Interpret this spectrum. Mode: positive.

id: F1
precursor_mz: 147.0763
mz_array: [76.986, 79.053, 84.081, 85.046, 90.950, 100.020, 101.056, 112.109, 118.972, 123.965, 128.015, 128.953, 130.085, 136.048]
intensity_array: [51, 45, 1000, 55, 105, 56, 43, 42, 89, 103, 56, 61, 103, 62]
Composition C5H11N2O3+; not identified further. This scan alone may not settle the call. RT 0.2 min.

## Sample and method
Species: Mus musculus
Mass spectrometer: maXis
Material: heart tissue
Health: acute Trypanosoma cruzi infection (Chagas disease)
Data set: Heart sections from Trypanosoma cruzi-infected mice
